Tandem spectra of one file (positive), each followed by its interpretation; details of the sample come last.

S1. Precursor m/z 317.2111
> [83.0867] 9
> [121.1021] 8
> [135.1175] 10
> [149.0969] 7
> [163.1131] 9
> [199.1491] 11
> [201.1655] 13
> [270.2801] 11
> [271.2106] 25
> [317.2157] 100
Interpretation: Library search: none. Formula: undetermined. Low-mass fragments fit 149.0969 C10H13O+, 135.1175 C10H15+, 121.1021 C9H13+. Retention 5.0 min.

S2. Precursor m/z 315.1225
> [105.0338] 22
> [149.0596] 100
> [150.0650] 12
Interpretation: Likely Diethylene glycol dibenzoate, O=C(OCCOCCOC(=O)c1ccccc1)c1ccccc1 or a close isomer (C18H18O5, [M+H]+). Confidence 0.89. Retention 5.0 min.
Ranked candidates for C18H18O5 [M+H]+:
- Diethylene glycol dibenzoate, O=C(OCCOCCOC(=O)c1ccccc1)c1ccccc1 42%
- not listed 58%
Fragment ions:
- 105.0338 = C7H5O+
- 149.0596 = C9H9O2+

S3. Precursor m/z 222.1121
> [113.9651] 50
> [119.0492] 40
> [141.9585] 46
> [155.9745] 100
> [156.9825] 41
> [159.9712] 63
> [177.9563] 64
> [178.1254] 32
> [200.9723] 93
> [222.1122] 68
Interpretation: Ion formula probably C12H16NO3+. The call may need more than this one scan. Much of the strong signal is not assigned to this ion. Retention 5.0 min.

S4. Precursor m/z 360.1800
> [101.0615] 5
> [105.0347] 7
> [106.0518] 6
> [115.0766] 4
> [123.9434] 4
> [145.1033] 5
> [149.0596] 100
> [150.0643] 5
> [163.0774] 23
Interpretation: Ion formula probably C20H26NO5+. This scan alone may not settle the call. Confidence 0.81. Retention 5.1 min.
Fragment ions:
- 105.0347 = C7H5O+
- 149.0596 = C9H9O2+

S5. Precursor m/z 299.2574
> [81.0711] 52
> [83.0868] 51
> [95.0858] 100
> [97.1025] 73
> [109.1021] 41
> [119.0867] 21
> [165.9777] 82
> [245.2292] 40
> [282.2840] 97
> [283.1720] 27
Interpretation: Likely formula C18H34O3 ([M+H]+, ion C18H35O3+). Confidence 0.74. Retention 5.1 min.
Fragment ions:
- 81.0711 = C6H9+
- 83.0868 = C6H11+
- 95.0858 = C7H11+
- 97.1025 = C7H13+
- 109.1021 = C8H13+
- 119.0867 = C9H11+

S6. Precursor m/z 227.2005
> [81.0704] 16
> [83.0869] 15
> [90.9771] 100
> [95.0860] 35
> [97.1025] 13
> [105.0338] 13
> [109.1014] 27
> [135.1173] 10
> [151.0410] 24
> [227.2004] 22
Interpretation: Composition C14H27O2+; not identified further. This scan alone may not settle the call. Retention 5.1 min.

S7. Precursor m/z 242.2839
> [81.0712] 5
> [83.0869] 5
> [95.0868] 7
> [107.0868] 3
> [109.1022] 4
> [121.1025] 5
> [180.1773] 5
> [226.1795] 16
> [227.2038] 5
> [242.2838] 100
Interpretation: Ion formula probably C16H36N+. This scan alone may not settle the call. Retention 5.1 min.

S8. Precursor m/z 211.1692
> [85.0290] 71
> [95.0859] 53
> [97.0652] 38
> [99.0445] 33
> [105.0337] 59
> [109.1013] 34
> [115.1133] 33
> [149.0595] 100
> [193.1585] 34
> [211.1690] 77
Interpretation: Composition C13H23O2+; not identified further. Retention 5.1 min.

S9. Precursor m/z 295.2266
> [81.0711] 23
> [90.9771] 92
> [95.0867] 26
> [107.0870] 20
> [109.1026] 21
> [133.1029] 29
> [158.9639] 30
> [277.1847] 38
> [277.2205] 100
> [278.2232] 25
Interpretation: Composition C18H31O3+; not identified further. Much of the strong signal is not assigned to this ion. Retention 5.1 min.

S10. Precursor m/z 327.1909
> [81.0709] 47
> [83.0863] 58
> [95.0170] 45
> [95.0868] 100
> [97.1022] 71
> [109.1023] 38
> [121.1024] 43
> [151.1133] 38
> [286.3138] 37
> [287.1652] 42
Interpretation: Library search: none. Formula: undetermined. Low-mass fragments fit 83.0863 C6H11+. Retention 5.1 min.

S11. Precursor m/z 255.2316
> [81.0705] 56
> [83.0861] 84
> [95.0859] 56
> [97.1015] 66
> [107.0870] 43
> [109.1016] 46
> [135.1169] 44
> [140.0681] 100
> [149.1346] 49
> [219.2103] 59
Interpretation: Composition C16H31O2+; not identified further. This scan alone may not settle the call. Retention 5.1 min.

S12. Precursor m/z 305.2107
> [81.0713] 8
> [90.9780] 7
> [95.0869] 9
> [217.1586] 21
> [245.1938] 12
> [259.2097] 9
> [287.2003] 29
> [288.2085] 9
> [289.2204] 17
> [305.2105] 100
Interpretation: Composition C19H29O3+; not identified further. Retention 5.1 min.

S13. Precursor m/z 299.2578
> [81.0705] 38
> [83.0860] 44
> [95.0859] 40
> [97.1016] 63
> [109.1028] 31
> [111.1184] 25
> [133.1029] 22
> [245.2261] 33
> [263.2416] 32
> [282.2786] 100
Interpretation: Composition C18H35O3+; not identified further. This scan alone may not settle the call. Retention 5.2 min.

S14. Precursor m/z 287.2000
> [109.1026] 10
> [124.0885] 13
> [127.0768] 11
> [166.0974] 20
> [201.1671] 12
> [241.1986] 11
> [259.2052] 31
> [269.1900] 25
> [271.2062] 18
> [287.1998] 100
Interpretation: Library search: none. Formula: undetermined. Precursor loses H2O to 269.1900, CO to 259.2052. Retention 5.2 min.

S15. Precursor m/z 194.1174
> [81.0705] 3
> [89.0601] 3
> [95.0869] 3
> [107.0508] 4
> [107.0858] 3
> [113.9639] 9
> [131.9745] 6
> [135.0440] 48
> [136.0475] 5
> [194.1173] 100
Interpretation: Composition C11H16NO2+; not identified further. This scan alone may not settle the call. Confidence 0.97. Retention 5.2 min.
Fragment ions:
- 81.0705 = C6H9+
- 95.0869 = C7H11+ loss of C4H5NO2
- 107.0858 = C8H11+ loss of C3H5NO2
- 135.0440 = C8H7O2+ loss of C3H9N
- 194.1173 = precursor

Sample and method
Source given for the study: drinking fountain
Acquired on: Q Exactive
Preparation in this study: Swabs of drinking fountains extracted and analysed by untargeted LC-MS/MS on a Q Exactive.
Setting: public drinking fountain
Material: drinking fountain swab
Project: Wide MS Course Human Habitat Group 5
MassIVE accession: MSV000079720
